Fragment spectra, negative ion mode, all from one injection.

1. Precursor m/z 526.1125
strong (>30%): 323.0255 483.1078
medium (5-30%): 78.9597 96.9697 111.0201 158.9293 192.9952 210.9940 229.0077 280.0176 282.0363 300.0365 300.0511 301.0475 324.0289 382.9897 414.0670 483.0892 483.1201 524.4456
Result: Losses from the precursor: HNCO to 483.1078. Ion formula probably C18H21N7O10P-. This ion alone may not settle the call. Observed at 7.6 min.

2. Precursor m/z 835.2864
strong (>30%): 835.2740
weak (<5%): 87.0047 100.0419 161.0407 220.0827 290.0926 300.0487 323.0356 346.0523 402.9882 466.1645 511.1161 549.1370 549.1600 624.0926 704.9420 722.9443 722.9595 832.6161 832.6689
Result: Likely formula C31H52N2O24 ([M-H]-, ion C31H51N2O24-). A better scan would help confirm this. Observed at 7.7 min.
Possible structures for C31H52N2O24 [M-H]- (probability): beta-GalpNAc-(1->4)-[alpha-Neup5Ac-(2->3)]-Galp-(1->4)-Glcp, CC(=O)NC1C(OC2C(CO)OC(OC3C(CO)OC(O)C(O)C3O)C(O)C2OC2(C(=O)O)CC(O)C(NC(C)=O)C(C(O)C(O)CO)O2)OC(CO)C(O)C1O 4%; alpha-Neup5Ac-(2->3)-Galp-(1->4)-GlcpNAc-(1->2)-Manp, CC(=O)NC1C(OC2C(O)OC(CO)C(O)C2O)OC(CO)C(OC2OC(CO)C(O)C(OC3(C(=O)O)CC(O)C(NC(C)=O)C(C(O)C(O)CO)O3)C2O)C1O 3%; CC(=O)NC1C(O)CC(OC2C(OC3C(O)C(CO)OC(OC4C(O)C(O)OC(CO)C4O)C3NC(C)=O)OC(CO)C(O)C2O)(C(=O)O)OC1C(O)C(O)CO 3%; CC(=O)NC1C(OC2CC(OC3C(OC4C(CO)OC(O)C(O)C4O)OC(CO)C(O)C3O)(C(=O)O)OC(C(O)C(O)CO)C2NC(C)=O)OC(CO)C(O)C1O 3%; none of these 87%

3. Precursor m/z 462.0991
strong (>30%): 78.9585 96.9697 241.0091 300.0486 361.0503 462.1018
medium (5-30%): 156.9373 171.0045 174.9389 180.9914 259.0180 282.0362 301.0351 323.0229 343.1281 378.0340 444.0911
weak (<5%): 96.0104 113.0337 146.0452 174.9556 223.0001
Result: Losses from the precursor: C6H10O5 to 300.0486, C6H12O6 to 282.0362, C8H13NO5 to 259.0180. Likely formula C14H26NO14P ([M-H]-, ion C14H25NO14P-). A better scan would help confirm this. Observed at 7.7 min.
Possible structures for C14H26NO14P [M-H]- (probability): 6-(N-acetyl-glucosaminyl-1-phosphono)-mannose, CC(=O)NC1C(OP(=O)(O)OCC2OC(O)C(O)C(O)C2O)OC(CO)C(O)C1O 14%; beta-Galp6P-(1->4)-GlcpNAc, CC(=O)NC1C(O)OC(CO)C(OC2OC(COP(=O)(O)O)C(O)C(O)C2O)C1O 5%; CC(=O)NC1C(OC2C(O)C(O)C(O)C(OP(=O)(O)O)C2O)OC(CO)C(O)C1O 3%; CC(=O)NC1C(O)OC(CO)C(OC2OC(CO)C(OP(=O)(O)O)C(O)C2O)C1O 3%; none of these 75%

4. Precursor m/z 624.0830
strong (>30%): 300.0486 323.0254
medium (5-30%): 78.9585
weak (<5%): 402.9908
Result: Ranked ion formulas (unconfirmed): C17H28N3O18P2- (score 0.69, explains 100%); C18H27NO21P- (score 0.22, explains 100%). Top candidate: [M-H]- of C17H29N3O18P2. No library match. Observed at 7.7 min.

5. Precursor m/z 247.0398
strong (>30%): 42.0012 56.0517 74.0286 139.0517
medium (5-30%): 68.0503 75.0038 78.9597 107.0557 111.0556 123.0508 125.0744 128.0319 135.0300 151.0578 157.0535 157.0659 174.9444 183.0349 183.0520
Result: Composition C8H11N2O5S-; not identified further. A better scan would help confirm this. Much of the strong signal is not assigned to this ion. Observed at 7.7 min.

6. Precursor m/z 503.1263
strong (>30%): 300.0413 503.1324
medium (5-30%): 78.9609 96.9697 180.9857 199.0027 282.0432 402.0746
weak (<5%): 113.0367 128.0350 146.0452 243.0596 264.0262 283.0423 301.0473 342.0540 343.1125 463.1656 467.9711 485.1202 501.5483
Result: Composition C16H28N2O14P-; not identified further. A better scan would help confirm this. Observed at 7.7 min.

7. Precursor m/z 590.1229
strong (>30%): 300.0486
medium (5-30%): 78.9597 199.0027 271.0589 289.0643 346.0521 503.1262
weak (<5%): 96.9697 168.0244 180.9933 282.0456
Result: Ion formula probably C19H25N7O13P-. This ion alone may not settle the call. Observed at 7.7 min.

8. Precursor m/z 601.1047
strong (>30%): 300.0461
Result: Composition C16H31N2O18P2-; not identified further. Observed at 7.7 min.

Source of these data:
Source: Homo sapiens
Mass spectrometer: ABI Sciex 6600 TripleTOF
Preparation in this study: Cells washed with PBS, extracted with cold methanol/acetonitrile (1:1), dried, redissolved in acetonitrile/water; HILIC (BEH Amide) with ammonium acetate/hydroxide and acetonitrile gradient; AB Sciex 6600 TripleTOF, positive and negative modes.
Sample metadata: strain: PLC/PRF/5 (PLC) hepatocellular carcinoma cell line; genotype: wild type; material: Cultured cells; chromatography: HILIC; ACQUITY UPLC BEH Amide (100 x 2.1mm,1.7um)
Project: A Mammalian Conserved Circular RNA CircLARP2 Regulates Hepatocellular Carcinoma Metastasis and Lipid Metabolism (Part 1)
